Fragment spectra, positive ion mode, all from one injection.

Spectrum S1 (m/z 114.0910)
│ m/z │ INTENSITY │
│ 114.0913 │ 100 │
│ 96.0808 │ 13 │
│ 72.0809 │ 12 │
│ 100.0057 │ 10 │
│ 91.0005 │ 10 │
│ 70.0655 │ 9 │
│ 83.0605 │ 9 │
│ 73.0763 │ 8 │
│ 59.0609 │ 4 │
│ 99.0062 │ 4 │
C6H12NO+; most likely C6H11NO as [M+H]+. No structure assigned. tR 9.2 min.

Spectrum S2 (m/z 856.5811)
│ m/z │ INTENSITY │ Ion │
│ 146.9817 │ 100 │ C2H5NaO4P+ │
│ 86.0965 │ 73 │ C5H12N+ │
│ 673.5171 │ 27 │  │
│ 184.0733 │ 24 │  │
│ 95.0856 │ 9 │ C7H11+ │
│ 71.0858 │ 8 │ C5H11+ │
│ 57.0703 │ 7 │ C4H9+ │
│ 81.0700 │ 7 │ C6H9+ │
│ 91.0542 │ 7 │ C7H7+ │
│ 71.0733 │ 6 │  │
Likely the lipid PC 40:6 (C48H84NO8P, [M+Na]+). tR 9.1 min.

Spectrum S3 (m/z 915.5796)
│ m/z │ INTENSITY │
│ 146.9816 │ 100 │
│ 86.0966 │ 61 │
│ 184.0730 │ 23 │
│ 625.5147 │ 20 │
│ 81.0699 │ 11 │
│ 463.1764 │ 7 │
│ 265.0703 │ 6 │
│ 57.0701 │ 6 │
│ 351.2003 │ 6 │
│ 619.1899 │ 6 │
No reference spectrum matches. Formula: undetermined. tR 8.6 min.

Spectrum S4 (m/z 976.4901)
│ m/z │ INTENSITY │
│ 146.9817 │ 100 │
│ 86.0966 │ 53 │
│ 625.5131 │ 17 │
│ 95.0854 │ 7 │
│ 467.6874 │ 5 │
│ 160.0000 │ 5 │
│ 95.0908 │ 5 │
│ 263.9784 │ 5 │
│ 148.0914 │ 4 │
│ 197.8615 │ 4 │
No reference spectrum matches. Formula: undetermined. tR 9.1 min.

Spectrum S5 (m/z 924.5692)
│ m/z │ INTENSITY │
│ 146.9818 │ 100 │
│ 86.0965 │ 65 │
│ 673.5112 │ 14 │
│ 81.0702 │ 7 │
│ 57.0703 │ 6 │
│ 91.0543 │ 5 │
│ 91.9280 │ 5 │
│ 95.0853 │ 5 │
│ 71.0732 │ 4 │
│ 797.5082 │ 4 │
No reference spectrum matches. Formula: undetermined. tR 9.1 min.

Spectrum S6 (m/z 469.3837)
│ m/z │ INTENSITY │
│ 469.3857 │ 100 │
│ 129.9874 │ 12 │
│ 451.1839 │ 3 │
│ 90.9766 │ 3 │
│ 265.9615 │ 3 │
Best ion formula, uncertain: C26H54NaO5+. This ion alone may not settle the call. tR 9.2 min.

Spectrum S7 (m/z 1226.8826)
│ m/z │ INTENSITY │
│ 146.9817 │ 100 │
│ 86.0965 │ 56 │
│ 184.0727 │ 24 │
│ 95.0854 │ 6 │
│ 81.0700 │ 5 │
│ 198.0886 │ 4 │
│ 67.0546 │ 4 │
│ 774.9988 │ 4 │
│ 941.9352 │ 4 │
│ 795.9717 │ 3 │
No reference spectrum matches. Formula: undetermined. tR 8.2 min.

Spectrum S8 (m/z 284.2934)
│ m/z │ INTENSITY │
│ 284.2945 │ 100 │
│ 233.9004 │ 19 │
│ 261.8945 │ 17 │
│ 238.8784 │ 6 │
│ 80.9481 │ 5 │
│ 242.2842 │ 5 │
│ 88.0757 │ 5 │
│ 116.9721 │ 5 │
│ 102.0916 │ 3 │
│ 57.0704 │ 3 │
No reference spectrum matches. Formula: undetermined. Losses from the precursor: C2H2O to 242.2842. tR 8.4 min.

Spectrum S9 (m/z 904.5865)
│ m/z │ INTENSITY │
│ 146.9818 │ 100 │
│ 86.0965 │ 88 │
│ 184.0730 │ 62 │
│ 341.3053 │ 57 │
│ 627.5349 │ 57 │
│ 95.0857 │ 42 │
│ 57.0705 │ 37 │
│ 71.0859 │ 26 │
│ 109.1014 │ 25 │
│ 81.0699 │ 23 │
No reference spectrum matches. Formula: undetermined. tR 9.1 min.

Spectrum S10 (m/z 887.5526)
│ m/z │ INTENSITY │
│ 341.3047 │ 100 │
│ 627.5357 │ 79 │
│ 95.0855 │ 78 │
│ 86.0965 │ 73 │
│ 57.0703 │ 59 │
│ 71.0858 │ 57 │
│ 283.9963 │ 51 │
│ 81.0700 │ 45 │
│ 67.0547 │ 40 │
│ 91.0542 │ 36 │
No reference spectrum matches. Formula: undetermined. tR 8.3 min.

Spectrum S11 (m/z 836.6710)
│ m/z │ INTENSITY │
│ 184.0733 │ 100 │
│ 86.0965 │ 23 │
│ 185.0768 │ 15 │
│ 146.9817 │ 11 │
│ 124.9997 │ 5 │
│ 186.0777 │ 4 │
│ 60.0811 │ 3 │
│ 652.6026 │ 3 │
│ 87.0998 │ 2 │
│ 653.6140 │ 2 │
The ion is C47H93N2NaO6P+. Likely class: Sphingolipids. The selected precursor is its M+1 isotope peak. tR 9.2 min.

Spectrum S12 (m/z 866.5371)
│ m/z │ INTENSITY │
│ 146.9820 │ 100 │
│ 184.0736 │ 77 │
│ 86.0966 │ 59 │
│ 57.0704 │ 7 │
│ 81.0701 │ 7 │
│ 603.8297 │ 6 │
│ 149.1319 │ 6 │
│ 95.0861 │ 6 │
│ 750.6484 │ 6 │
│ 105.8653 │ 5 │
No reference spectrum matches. Formula: undetermined. tR 7.9 min.

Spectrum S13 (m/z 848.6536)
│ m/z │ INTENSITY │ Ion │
│ 184.0733 │ 100 │ C5H15NO4P+ │
│ 86.0966 │ 20 │ C5H12N+ │
│ 146.9819 │ 12 │  │
│ 60.0814 │ 3 │  │
│ 124.9995 │ 2 │  │
C50H91NO7P+; most likely C50H90NO7P as [M+H]+. No structure assigned. tR 9.3 min.

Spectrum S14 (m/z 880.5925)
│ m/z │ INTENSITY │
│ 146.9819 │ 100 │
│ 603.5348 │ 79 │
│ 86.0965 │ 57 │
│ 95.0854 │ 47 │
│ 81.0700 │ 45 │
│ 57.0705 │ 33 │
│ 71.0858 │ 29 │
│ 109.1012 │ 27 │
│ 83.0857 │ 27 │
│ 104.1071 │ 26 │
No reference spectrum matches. Formula: undetermined. tR 8.1 min.

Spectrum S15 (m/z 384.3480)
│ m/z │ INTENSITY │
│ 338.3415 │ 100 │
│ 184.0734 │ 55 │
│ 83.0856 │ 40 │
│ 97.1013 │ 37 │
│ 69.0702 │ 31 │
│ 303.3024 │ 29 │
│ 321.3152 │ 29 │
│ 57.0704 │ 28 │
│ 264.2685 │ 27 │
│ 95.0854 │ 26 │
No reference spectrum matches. Formula: undetermined. tR 8.4 min.

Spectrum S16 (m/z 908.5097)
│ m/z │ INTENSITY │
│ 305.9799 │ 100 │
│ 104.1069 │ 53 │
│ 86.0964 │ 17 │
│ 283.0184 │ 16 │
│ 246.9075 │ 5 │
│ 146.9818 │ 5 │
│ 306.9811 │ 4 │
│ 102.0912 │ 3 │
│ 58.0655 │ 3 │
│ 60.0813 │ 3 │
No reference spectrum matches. Formula: undetermined. tR 9.3 min.

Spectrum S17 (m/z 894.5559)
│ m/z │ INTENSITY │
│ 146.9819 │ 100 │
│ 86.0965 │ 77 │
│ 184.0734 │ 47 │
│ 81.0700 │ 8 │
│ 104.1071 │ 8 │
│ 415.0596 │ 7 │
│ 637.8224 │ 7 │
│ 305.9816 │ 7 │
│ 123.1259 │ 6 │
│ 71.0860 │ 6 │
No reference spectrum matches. Formula: undetermined. tR 8.0 min.

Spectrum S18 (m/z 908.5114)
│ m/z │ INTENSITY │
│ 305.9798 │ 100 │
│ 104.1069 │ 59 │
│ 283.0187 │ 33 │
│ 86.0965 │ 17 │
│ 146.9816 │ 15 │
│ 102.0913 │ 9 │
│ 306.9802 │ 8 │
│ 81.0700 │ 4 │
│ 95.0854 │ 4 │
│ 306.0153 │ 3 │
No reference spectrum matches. Formula: undetermined. tR 8.3 min.

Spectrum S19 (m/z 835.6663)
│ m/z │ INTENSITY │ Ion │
│ 184.0733 │ 100 │  │
│ 146.9816 │ 43 │ C2H5NaO4P+ │
│ 86.0964 │ 39 │ C5H12N+ │
│ 652.6130 │ 7 │  │
│ 124.9997 │ 5 │  │
│ 185.0767 │ 4 │  │
│ 651.5269 │ 4 │  │
│ 776.6025 │ 3 │  │
│ 95.0856 │ 3 │  │
│ 81.0700 │ 3 │  │
Best ion formula, uncertain: C47H93N2NaO6P+. tR 8.2 min.

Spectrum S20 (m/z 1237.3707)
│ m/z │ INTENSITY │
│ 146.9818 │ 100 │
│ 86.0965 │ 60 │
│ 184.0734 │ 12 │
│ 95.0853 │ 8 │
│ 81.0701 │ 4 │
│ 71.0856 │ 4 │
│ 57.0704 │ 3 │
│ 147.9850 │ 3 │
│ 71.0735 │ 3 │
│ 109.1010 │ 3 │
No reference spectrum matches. Formula: undetermined. tR 8.7 min.

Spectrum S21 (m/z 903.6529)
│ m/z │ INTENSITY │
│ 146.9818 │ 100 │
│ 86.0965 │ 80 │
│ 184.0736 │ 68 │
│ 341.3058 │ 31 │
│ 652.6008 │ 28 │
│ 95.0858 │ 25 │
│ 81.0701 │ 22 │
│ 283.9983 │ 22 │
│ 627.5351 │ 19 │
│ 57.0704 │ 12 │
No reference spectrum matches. Formula: undetermined. tR 9.1 min.

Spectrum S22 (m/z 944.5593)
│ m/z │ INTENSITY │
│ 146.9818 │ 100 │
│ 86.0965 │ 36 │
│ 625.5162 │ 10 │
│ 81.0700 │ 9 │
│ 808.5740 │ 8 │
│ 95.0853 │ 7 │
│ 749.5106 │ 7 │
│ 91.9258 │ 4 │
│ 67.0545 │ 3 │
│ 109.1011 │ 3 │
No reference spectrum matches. Formula: undetermined. tR 9.1 min.

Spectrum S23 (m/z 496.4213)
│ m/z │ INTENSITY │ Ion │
│ 89.0598 │ 100 │  │
│ 133.0858 │ 80 │  │
│ 283.1749 │ 39 │ C12H27O7+ │
│ 184.0732 │ 13 │  │
│ 91.9290 │ 12 │  │
│ 487.9772 │ 8 │  │
│ 177.1122 │ 7 │  │
│ 191.8241 │ 7 │  │
│ 91.9243 │ 7 │  │
│ 280.0065 │ 7 │  │
C26H58NO7+; most likely C26H54O7 as [M+NH4]+. No structure assigned. tR 7.8 min.
Chance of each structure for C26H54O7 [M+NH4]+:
- 3,6,9,12,15,18-Hexaoxadotriacontan-1-ol, CCCCCCCCCCCCCCOCCOCCOCCOCCOCCOCCO (0.30)
- CCCCCCCCCCCCC(C)OCCOCCOCCOCCOCCOCCO (in silico) (0.07)
- not listed (0.63)

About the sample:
Sample: a blank or control run
